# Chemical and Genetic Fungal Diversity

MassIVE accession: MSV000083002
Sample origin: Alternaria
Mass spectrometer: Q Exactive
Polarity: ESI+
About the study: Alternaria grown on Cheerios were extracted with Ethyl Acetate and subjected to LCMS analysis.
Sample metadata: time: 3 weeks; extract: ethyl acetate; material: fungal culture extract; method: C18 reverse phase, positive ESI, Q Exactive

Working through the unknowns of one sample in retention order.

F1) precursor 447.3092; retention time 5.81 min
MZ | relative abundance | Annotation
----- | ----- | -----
81.0698 | 183 | C6H9+
93.0698 | 195 | C7H9+
95.0854 | 303 | C7H11+
99.0439 | 160 | C5H7O2+
101.0596 | 295 | C5H9O2+
107.0853 | 302 | C8H11+
109.1011 | 226 | C8H13+
119.0854 | 406 | C9H11+
121.1010 | 365 | C9H13+
123.1167 | 187 | C9H15+
125.0959 | 188 | C8H13O+
133.1010 | 184 | C10H13+
135.1166 | 240 | C10H15+
139.0751 | 179 | C8H11O2+
147.1166 | 188 | C11H15+
149.0959 | 218 | C10H13O+
159.1165 | 167 | C12H15+
161.1321 | 260 | C12H17+
167.1063 | 240 | C10H15O2+
181.1219 | 173 | C11H17O2+
183.1015 | 462 | C10H15O3+
185.1169 | 218 | C10H17O3+
336.0035 | 207 | 
392.0656 | 1000 | 
393.2783 | 178 | C27H37O2+ loss of 3 H2O
411.2883 | 677 | C27H39O3+ loss of 2 H2O
429.2987 | 640 | C27H41O4+ loss of H2O
447.3109 | 282 | precursor
Call: The ion is C27H43O5+. Likely class: Steroids and steroid derivatives. (p = 0.98)

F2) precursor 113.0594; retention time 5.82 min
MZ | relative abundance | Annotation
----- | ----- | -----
67.0542 | 27 | C5H7+ loss of CH2O2
69.0335 | 635 | C4H5O+ loss of C2H4O
69.0699 | 38 | C5H9+ loss of CO2
70.0287 | 34 | 
70.0651 | 30 | 
79.0541 | 51 | 
96.0806 | 77 | 
113.0595 | 1000 | precursor
Call: Tentatively (Hydroxyethyl)methacrylate, C=C(C)C(=O)OCCO (C6H10O3, [M+H-H2O]+). (p = 0.67).
Ranked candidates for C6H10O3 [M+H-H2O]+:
- (Hydroxyethyl)methacrylate, C=C(C)C(=O)OCCO 0.67
- other 0.33

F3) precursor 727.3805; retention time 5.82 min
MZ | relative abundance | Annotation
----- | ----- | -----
177.0879 | 282 | 
207.0985 | 231 | 
261.1068 | 30 | 
283.1511 | 27 | 
305.1325 | 37 | 
310.1476 | 68 | C11H21N5NaO4+
337.1587 | 481 | 
338.1620 | 33 | 
367.1676 | 36 | 
369.1847 | 244 | 
381.1851 | 103 | 
383.1996 | 46 | 
413.2106 | 201 | 
622.3024 | 69 | 
695.3529 | 88 | C26H48N12NaO9+ loss of CH4O
727.3798 | 1000 | precursor
Call: Tentative composition C27H52N12NaO10+. (p = 0.52).
Ranked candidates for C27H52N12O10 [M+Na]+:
- COCN(COC)c1nc(N(COC)COC)nc(N(COC)CN(COC)c2nc(N(COC)COC)nc(N(COC)COC)n2)n1 0.46
- other 0.54

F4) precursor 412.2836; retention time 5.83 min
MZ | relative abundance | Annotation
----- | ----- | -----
81.0697 | 43 | C6H9+
95.0853 | 58 | C7H11+
97.0646 | 48 | C6H9O+
107.0853 | 49 | C8H11+
109.1010 | 58 | C8H13+
119.0852 | 55 | C9H11+
143.0854 | 88 | C11H11+
145.1009 | 41 | C11H13+
161.1324 | 45 | C12H17+
170.1172 | 161 | C9H16NO2+
182.1172 | 660 | C10H16NO2+
183.1198 | 44 | 
196.0964 | 102 | C10H14NO3+
196.1329 | 72 | C11H18NO2+
201.1632 | 46 | C15H21+
213.1633 | 152 | C16H21+ loss of C10H17NO3
214.1069 | 1000 | 
215.1103 | 68 | 
217.1946 | 77 | C16H25+ loss of C10H13NO3
224.1638 | 59 | C13H22NO2+ loss of C13H16O
225.1633 | 105 | C17H21+ loss of C9H17NO3
231.1741 | 86 | C16H23O+ loss of C10H15NO2
243.1742 | 41 | C17H23O+ loss of C9H15NO2
253.1945 | 60 | C19H25+ loss of C7H13NO3
384.2895 | 94 | C25H38NO2+ loss of CO
394.2731 | 255 | C26H36NO2+ loss of H2O
395.2762 | 58 | 
412.2836 | 616 | precursor
Call: The ion is C26H38NO3+. Likely class: Prenol lipids. (p = 0.99)

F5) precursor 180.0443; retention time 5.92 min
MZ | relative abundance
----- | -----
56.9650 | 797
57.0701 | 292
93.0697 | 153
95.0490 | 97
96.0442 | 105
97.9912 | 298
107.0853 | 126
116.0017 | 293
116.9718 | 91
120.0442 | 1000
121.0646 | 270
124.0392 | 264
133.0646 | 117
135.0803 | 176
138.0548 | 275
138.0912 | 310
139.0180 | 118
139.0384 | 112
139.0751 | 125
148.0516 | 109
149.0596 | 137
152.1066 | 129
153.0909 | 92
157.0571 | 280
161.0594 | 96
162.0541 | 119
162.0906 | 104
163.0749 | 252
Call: Probably not a sample metabolite as such: calcium adduct ion, CaC6H10N3O+. This scan alone may not settle the call. (p = 0.92)

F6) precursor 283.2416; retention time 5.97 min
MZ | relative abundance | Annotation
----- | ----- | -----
55.0545 | 78 | C4H7+
57.0701 | 179 | C4H9+
67.0543 | 82 | C5H7+
69.0698 | 179 | C5H9+
71.0855 | 109 | C5H11+
81.0698 | 236 | C6H9+
83.0854 | 194 | C6H11+
93.0698 | 143 | C7H9+ loss of C14H22
95.0853 | 216 | C7H11+ loss of C14H20
97.1011 | 138 | C7H13+ loss of C14H18
107.0853 | 149 | C8H11+ loss of C13H20
109.1010 | 188 | C8H13+ loss of C13H18
121.1009 | 150 | C9H13+ loss of C12H18
123.1162 | 70 | C9H15+ loss of C12H16
133.1012 | 103 | C10H13+ loss of C11H18
135.1167 | 182 | C10H15+ loss of C11H16
145.1011 | 93 | C11H13+ loss of C10H18
147.1166 | 167 | C11H15+ loss of C10H16
149.1323 | 151 | C11H17+ loss of C10H14
159.1164 | 99 | C12H15+ loss of C9H16
161.1321 | 102 | C12H17+ loss of C9H14
173.1322 | 103 | C13H17+ loss of C8H14
177.0881 | 377 | 
187.1479 | 87 | C14H19+ loss of C7H12
201.1636 | 132 | C15H21+ loss of C6H10
242.0759 | 859 | 
260.0866 | 187 | 
283.2416 | 1000 | precursor
Call: Tentative composition C21H31+. (p = 0.59)

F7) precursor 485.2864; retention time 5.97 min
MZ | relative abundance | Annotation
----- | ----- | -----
181.0468 | 184 | C7H10NaO4+
327.2289 | 66 | C20H32NaO2+ loss of C7H10O4
355.2235 | 58 | C21H32NaO3+ loss of C6H10O3
441.2959 | 13 | C26H42NaO4+ loss of CO2
467.2764 | 11 | C27H40NaO5+ loss of H2O
485.2863 | 1000 | precursor
Call: Tentative composition C27H42NaO6+. This scan alone may not settle the call. (p = 0.79)

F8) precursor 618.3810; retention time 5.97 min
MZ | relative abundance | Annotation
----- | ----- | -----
289.1880 | 20 | C15H26N2NaO2+
324.1882 | 21 | 
335.1934 | 59 | C16H28N2NaO4+
402.2717 | 48 | 
448.2770 | 204 | 
449.2799 | 27 | 
473.3087 | 24 | C24H42N4NaO4+ loss of C6H11NO3
519.3143 | 447 | C25H44N4NaO6+ loss of C5H9NO
520.3174 | 70 | 
618.3813 | 1000 | precursor
Call: Ion C30H53N5NaO7+, likely [M+Na]+ of C30H53N5O7; structure open. Likely class: Peptidomimetics. (p = 0.79).
Ranked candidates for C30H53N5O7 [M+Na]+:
- Isariin B, CCCCCCC1CC(=O)NCC(=O)NC(C(C)C)C(=O)NC(CC(C)C)C(=O)NC(C)C(=O)NC(C(C)C)C(=O)O1 0.18
- CCCCC(C)C1CC(=O)NCC(=O)NC(C(C)C)C(=O)NC(CC(C)C)C(=O)NC(C)C(=O)NC(C(C)C)C(=O)O1 0.10
- other 0.72

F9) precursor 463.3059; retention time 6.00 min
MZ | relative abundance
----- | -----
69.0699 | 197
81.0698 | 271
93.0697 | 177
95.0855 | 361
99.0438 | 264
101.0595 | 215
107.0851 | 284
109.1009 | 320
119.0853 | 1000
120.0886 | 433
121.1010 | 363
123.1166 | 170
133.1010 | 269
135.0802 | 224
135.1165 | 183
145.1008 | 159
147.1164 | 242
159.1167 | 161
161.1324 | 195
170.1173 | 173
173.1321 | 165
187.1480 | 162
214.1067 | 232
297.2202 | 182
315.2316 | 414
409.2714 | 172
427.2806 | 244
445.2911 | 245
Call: Low-mass fragments fit 173.1321 C13H17+, 170.1173 C9H16NO2+, 161.1324 C12H17+, 159.1167 C12H15+, 147.1164 C11H15+, 145.1008 C11H13+, 135.1165 C10H15+, 135.0802 C9H11O+, 133.1010 C10H13+, 123.1166 C9H15+, 121.1010 C9H13+, 119.0853 C9H11+, 109.1009 C8H13+, 107.0851 C8H11+, 101.0595 C5H9O2+, 99.0438 C5H7O2+, 95.0855 C7H11+, 93.0697 C7H9+, 81.0698 C6H9+, 69.0699 C5H9+. Candidate ion formulas, none certain: C28H39N4O2+ (score 0.43, explains 86%).

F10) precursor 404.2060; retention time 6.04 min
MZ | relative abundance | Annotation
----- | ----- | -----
67.0544 | 60 | C5H7+
69.0700 | 96 | C5H9+
81.0699 | 95 | C6H9+
95.0489 | 61 | C6H7O+
95.0854 | 141 | C7H11+
107.0497 | 40 | C7H7O+
107.0855 | 57 | C8H11+
109.1011 | 130 | C8H13+
119.0858 | 59 | C9H11+
121.1014 | 52 | C9H13+
135.0803 | 835 | C9H11O+
135.1168 | 42 | C10H15+
136.0838 | 138 | 
145.1009 | 45 | C11H13+
147.1165 | 40 | C11H15+
149.0595 | 1000 | C9H9O2+
161.1323 | 42 | C12H17+
187.1481 | 53 | C14H19+
191.1067 | 172 | C12H15O2+
306.2788 | 112 | 
359.2221 | 133 | 
385.2540 | 60 | 
404.2045 | 119 | precursor
Call: Ion C22H30NO6+, likely [M+NH4]+ of C22H26O6; structure open. (p = 0.87)

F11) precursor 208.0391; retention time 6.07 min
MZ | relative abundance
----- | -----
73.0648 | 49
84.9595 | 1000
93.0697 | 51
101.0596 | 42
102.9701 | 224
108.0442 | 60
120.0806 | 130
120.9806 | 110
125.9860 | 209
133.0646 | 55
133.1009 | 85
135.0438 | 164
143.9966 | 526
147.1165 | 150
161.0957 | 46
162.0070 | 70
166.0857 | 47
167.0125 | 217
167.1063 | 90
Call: Probably not a sample metabolite as such: calcium adduct ion, CaC7H10N3O2+. This scan alone may not settle the call. (p = 0.79)

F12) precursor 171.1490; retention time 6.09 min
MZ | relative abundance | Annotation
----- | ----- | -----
55.0544 | 55 | C4H7+ loss of C5H12N2O
57.0701 | 48 | C4H9+ loss of C5H10N2O
67.0543 | 42 | C5H7+ loss of C4H12N2O
72.0443 | 341 | C3H6NO+ loss of C6H13N
79.0541 | 57 | C6H7+ loss of C3H12N2O
81.0696 | 36 | C6H9+ loss of C3H10N2O
83.0854 | 102 | C6H11+ loss of C3H8N2O
84.0442 | 53 | C4H6NO+ loss of C5H13N
85.0646 | 36 | C5H9O+ loss of C4H10N2
89.0708 | 612 | C3H9N2O+ loss of C6H10
91.0541 | 32 | C7H7+ loss of C2H12N2O
93.0697 | 124 | C7H9+ loss of C2H10N2O
95.0490 | 64 | 
97.0647 | 135 | C6H9O+ loss of C3H10N2
100.1119 | 68 | C6H14N+ loss of C3H5NO
102.0183 | 33 | 
109.1010 | 43 | C8H13+ loss of CH6N2O
111.0439 | 50 | 
111.0802 | 94 | C7H11O+ loss of C2H8N2
121.0646 | 59 | 
129.0696 | 125 | 
130.0498 | 94 | 
130.9660 | 34 | 
139.0751 | 155 | 
143.0854 | 133 | 
148.9768 | 112 | 
153.0907 | 47 | 
171.1488 | 1000 | precursor
Call: Ion C9H19N2O+, likely [M+H]+ of C9H18N2O; structure open. (p = 0.89).
Ranked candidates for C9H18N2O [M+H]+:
- 3-Cyclohexyl-1,1-dimethylurea, CN(C)C(=O)NC1CCCCC1 0.14
- other 0.86

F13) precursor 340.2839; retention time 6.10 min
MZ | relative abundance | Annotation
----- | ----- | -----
55.0545 | 103 | C4H7+
57.0701 | 116 | C4H9+
60.0446 | 207 | C2H6NO+
62.0603 | 245 | C2H8NO+
67.0543 | 267 | C5H7+
69.0699 | 214 | C5H9+
71.0855 | 87 | C5H11+
81.0698 | 302 | C6H9+
83.0853 | 211 | C6H11+
93.0698 | 172 | C7H9+
95.0854 | 245 | C7H11+
97.1011 | 152 | C7H13+
107.0854 | 124 | C8H11+
109.1011 | 151 | C8H13+
119.0853 | 106 | C9H11+
121.1007 | 125 | C9H13+
123.1167 | 163 | C9H15+
133.1011 | 124 | C10H13+
135.1169 | 107 | C10H15+
145.1009 | 99 | C11H13+ loss of C9H25NO3
147.1165 | 160 | C11H15+ loss of C9H23NO3
163.1480 | 113 | C12H19+ loss of C8H19NO3
217.1945 | 96 | 
277.2145 | 160 | 
280.2631 | 154 | C18H34NO+ loss of C2H4O2
298.2735 | 392 | C18H36NO2+ loss of C2H2O
322.2736 | 298 | C20H36NO2+ loss of H2O
340.2840 | 1000 | precursor
Call: A weak lead: NAE 18:2;O, C20H37NO3, [M+H]+. (p = 0.55)

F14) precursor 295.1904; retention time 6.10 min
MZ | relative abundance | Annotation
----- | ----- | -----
55.0545 | 150 | C4H7+
57.0701 | 226 | C4H9+
67.0542 | 445 | C5H7+
69.0699 | 448 | C5H9+
71.0855 | 149 | C5H11+
79.0541 | 213 | C6H7+
81.0698 | 609 | C6H9+
83.0854 | 282 | C6H11+
85.0283 | 185 | C4H5O2+
86.0599 | 1000 | 
91.0541 | 172 | C7H7+
93.0698 | 442 | C7H9+
95.0854 | 523 | C7H11+
97.1011 | 166 | C7H13+ loss of C10H14O4
105.0697 | 235 | C8H9+ loss of C9H18O4
107.0854 | 307 | C8H11+ loss of C9H16O4
109.1011 | 334 | C8H13+ loss of C9H14O4
119.0854 | 223 | C9H11+ loss of C8H16O4
121.1010 | 290 | C9H13+ loss of C8H14O4
123.1166 | 217 | C9H15+ loss of C8H12O4
133.1010 | 348 | C10H13+ loss of C7H14O4
135.1166 | 183 | C10H15+ loss of C7H12O4
147.1165 | 324 | C11H15+ loss of C6H12O4
193.1222 | 225 | C12H17O2+ loss of C5H10O2
209.1167 | 151 | C12H17O3+ loss of C5H10O
277.1794 | 261 | C17H25O3+ loss of H2O
277.2155 | 539 | 
295.1896 | 159 | precursor
Call: The ion is C17H27O4+. This scan alone may not settle the call. (p = 0.95)

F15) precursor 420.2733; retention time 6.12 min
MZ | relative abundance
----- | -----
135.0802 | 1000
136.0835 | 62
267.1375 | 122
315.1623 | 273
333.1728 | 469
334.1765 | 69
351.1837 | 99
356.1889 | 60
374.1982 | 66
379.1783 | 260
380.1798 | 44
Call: Ion C24H38NO5+, likely [M+NH4]+ of C24H34O5; structure open.

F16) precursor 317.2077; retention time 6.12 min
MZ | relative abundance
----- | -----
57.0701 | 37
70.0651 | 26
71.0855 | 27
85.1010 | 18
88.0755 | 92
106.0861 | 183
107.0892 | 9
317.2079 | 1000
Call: Low-mass fragments fit 106.0861 C4H12NO2+, 88.0755 C4H10NO+, 85.1010 C6H13+, 71.0855 C5H11+, 70.0651 C4H8N+, 57.0701 C4H9+.

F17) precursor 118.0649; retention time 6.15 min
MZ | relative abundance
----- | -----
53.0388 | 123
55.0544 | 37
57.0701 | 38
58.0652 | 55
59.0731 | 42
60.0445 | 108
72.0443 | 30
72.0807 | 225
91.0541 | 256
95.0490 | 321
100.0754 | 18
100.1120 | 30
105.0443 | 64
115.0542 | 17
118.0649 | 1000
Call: Tentative composition C8H8N+.

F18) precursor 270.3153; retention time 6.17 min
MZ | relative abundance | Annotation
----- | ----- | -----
57.0701 | 468 | C4H9+
62.0601 | 1000 | 
71.0854 | 381 | C5H11+ loss of C13H29N
85.1010 | 252 | C6H13+ loss of C12H27N
227.0695 | 52 | 
231.1742 | 99 | 
241.0492 | 62 | 
255.0650 | 98 | 
258.0514 | 83 | 
Call: The ion is C18H40N+. Likely class: Organonitrogen compounds. (p = 0.99)

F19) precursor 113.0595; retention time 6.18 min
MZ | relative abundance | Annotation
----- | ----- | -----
69.0335 | 628 | C4H5O+ loss of C2H4O
69.0698 | 36 | C5H9+ loss of CO2
70.0287 | 28 | 
70.0650 | 25 | 
79.0541 | 42 | 
96.0806 | 68 | 
113.0595 | 1000 | precursor
Call: Tentatively (Hydroxyethyl)methacrylate, C=C(C)C(=O)OCCO (C6H10O3, [M+H-H2O]+). (p = 0.67).
Ranked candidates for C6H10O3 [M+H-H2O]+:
- (Hydroxyethyl)methacrylate, C=C(C)C(=O)OCCO 0.67
- other 0.33
